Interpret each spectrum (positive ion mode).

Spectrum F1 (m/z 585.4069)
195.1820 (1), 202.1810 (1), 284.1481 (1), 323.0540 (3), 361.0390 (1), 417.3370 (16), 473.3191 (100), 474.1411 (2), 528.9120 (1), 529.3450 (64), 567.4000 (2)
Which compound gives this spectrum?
Candidate ion formulas, none certain: C35H57N2O3S+, score 0.36. RT 21.6 min.

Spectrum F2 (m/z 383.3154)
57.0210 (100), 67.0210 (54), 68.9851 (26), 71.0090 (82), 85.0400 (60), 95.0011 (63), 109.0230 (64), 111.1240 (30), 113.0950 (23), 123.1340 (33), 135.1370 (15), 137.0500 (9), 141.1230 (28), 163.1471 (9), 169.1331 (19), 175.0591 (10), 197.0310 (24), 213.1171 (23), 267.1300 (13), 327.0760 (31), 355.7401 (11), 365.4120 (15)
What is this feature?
Not annotated. RT 21.5 min.

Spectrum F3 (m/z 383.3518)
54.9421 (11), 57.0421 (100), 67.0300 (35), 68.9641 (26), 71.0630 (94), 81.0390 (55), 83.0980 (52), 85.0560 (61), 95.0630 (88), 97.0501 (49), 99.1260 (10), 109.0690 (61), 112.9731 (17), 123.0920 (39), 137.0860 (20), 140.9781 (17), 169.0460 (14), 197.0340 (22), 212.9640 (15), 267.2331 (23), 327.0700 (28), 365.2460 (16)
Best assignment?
No confident match or formula. RT 21.5 min.

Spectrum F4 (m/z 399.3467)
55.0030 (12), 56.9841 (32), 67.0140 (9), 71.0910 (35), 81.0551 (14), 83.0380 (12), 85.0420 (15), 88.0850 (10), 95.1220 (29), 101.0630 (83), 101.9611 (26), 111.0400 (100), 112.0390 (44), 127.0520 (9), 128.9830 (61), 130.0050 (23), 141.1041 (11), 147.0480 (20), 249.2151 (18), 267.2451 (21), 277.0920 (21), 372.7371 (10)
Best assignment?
Tentative composition C24H47O4+. This scan alone may not settle the call. Some main peaks are unassigned, so the spectrum may be mixed. RT 21.6 min.

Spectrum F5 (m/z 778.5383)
86.0710 (12), 104.1371 (2), 124.9881 (2), 142.0970 (2), 146.8970 (6), 184.0760 (100, C12H10NO+), 185.1100 (22), 186.0381 (6), 227.2780 (6), 255.2510 (9), 265.1571 (1), 369.1311 (2), 389.0840 (2), 492.8530 (2), 574.3680 (1), 575.4520 (3), 597.4390 (9), 597.8160 (5), 639.7720 (1), 721.5170 (2), 721.8730 (1), 722.7090 (1)
Identity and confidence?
Probably PC 36:6, C44H76NO8P, as [M+H]+. RT 21.5 min.

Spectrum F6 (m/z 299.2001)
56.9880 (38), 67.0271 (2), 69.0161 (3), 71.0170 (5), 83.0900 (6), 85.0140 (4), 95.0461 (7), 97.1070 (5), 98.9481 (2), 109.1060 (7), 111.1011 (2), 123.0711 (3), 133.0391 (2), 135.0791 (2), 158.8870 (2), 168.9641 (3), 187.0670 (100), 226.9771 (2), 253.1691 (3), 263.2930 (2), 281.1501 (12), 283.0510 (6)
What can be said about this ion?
Tentative composition C20H27O2+. This scan alone may not settle the call. Some main peaks are unassigned, so the spectrum may be mixed. RT 21.6 min.

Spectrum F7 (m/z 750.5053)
109.0491 (1), 124.9110 (2), 146.9560 (17), 184.0760 (100, C12H10NO+), 211.1050 (1), 230.1741 (9, C12H24NO3+), 258.2941 (2), 368.3790 (1), 369.3260 (3), 413.1880 (1), 428.8020 (1), 450.2620 (1), 463.3711 (1), 478.3670 (2), 545.4910 (8, C36H65O3+), 545.9360 (1), 567.5170 (38), 690.3220 (3), 691.5181 (23)
Best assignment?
Probably PC 34:6, C42H72NO8P, as [M+H]+. RT 21.6 min.

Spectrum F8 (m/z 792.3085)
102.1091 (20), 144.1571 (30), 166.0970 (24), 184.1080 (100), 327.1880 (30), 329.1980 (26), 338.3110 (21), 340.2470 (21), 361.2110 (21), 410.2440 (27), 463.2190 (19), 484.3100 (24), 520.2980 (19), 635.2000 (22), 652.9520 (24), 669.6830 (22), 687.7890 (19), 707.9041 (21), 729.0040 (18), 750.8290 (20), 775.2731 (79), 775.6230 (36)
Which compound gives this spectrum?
Unknown. RT 21.5 min.

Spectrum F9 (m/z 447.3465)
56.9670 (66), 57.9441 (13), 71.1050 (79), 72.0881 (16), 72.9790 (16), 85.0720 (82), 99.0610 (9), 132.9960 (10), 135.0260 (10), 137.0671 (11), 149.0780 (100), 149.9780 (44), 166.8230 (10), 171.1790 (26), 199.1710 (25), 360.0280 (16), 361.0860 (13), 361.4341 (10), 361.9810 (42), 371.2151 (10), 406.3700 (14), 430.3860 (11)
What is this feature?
Tentative composition C28H47O4+. Some main peaks are unassigned, so the spectrum may be mixed. RT 21.5 min.

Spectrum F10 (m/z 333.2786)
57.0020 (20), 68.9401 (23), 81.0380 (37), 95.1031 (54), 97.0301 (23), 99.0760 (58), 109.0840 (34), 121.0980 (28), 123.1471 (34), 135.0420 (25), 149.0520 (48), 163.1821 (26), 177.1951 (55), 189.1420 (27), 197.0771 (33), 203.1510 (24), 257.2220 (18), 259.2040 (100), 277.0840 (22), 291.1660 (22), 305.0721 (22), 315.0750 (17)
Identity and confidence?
Tentative composition C22H37O2+. RT 21.6 min.

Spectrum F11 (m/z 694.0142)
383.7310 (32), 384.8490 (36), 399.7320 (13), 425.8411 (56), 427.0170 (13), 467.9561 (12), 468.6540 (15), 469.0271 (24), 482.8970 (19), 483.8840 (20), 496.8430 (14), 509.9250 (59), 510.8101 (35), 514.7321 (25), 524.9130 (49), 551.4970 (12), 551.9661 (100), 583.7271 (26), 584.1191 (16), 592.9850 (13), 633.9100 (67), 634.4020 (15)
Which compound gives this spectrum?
Likely inorganic or metal-containing ion. RT 21.5 min.

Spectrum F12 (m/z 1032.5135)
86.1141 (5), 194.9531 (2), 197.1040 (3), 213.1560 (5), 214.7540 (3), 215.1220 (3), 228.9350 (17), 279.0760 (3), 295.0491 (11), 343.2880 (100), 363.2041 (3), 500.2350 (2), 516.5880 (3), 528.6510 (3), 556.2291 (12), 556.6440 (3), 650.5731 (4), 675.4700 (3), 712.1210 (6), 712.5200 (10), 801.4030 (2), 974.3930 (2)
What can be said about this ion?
Tentative composition C52H83NNaO14S2+. This ion alone may not settle the call. RT 21.5 min.

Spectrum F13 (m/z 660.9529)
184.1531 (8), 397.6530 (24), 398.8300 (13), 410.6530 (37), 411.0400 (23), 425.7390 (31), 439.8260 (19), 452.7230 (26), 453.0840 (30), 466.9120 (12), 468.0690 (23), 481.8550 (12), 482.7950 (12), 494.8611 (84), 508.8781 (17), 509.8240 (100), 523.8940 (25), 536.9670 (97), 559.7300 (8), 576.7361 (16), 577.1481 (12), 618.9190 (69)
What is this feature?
Likely inorganic or metal-containing ion. RT 21.5 min.

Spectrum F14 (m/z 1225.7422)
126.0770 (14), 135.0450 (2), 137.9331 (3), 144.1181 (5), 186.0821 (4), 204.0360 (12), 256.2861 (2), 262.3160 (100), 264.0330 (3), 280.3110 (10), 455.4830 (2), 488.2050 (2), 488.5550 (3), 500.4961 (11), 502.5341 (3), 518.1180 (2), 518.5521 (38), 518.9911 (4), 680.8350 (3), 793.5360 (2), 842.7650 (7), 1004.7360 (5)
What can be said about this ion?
Tentative composition C60H109N2O23+. This scan alone may not settle the call. Some main peaks are unassigned, so the spectrum may be mixed. RT 21.5 min.

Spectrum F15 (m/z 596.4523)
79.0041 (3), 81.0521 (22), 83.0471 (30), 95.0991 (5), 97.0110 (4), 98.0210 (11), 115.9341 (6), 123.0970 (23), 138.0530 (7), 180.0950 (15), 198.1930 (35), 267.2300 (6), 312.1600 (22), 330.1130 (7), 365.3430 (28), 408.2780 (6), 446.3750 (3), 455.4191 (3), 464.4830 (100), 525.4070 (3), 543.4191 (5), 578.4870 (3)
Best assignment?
Tentative composition C34H62NO7+. RT 21.5 min.

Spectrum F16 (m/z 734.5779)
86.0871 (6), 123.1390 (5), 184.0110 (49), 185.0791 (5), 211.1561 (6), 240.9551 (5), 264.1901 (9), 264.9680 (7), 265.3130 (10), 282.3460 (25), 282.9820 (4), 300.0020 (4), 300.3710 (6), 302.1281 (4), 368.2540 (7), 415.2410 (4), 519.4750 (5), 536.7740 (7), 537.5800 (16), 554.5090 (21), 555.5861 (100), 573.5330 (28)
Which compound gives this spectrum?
Tentative composition C40H80NO10+. This scan alone may not settle the call. Some main peaks are unassigned, so the spectrum may be mixed. RT 21.5 min.

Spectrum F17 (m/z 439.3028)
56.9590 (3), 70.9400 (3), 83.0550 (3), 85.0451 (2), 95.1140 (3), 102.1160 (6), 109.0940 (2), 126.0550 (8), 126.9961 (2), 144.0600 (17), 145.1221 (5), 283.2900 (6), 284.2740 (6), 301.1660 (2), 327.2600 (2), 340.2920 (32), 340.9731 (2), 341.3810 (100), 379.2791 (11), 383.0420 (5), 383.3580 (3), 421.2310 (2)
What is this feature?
Not annotated. RT 21.5 min.

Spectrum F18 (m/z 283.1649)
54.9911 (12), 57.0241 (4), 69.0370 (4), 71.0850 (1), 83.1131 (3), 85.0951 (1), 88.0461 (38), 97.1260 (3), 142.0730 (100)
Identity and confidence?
Tentative composition C14H23N2O4+. This scan alone may not settle the call. RT 21.5 min.
Candidates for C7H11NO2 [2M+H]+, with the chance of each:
- 24% 1-morpholin-4-ylprop-2-en-1-one, C=CC(=O)N1CCOCC1
- 76% none of these

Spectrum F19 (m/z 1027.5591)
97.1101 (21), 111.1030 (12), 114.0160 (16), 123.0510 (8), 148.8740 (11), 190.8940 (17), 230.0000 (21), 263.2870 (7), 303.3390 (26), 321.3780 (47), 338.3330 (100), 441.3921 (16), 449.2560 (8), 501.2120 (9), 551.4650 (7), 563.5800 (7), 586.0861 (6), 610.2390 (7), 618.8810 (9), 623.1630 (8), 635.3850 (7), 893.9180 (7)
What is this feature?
Tentative composition C52H87N2O14S2+. This scan alone may not settle the call. Some main peaks are unassigned, so the spectrum may be mixed. RT 21.5 min.

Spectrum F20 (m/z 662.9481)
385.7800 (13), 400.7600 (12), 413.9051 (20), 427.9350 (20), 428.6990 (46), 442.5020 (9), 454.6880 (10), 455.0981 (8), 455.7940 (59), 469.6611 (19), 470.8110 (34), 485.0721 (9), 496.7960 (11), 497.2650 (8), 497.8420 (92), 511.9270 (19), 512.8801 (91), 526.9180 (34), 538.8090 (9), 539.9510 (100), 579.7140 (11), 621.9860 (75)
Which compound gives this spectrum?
Likely inorganic or metal-containing ion. RT 21.5 min.

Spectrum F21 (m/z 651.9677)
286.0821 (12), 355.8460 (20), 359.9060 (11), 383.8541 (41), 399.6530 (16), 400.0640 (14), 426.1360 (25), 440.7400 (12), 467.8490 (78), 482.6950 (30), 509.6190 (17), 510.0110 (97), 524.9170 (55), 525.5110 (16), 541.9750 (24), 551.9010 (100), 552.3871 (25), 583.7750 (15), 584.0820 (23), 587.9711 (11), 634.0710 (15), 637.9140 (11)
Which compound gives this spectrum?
Likely inorganic or metal-containing ion. RT 21.6 min.

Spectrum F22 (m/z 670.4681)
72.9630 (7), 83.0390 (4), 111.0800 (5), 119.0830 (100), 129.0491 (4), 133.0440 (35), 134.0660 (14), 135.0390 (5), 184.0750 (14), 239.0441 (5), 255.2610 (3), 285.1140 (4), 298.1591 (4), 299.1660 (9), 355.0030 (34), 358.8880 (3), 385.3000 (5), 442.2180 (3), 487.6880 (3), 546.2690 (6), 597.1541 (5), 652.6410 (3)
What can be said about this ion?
Tentative composition C40H64NO7+. Some main peaks are unassigned, so the spectrum may be mixed. RT 21.6 min.

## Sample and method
Organism or sample type: Homo sapiens
Mass spectrometer: Orbitrap Eclipse
Material: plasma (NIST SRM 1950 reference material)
Method: MS/MS in quadrupole linear ion trap
Dataset: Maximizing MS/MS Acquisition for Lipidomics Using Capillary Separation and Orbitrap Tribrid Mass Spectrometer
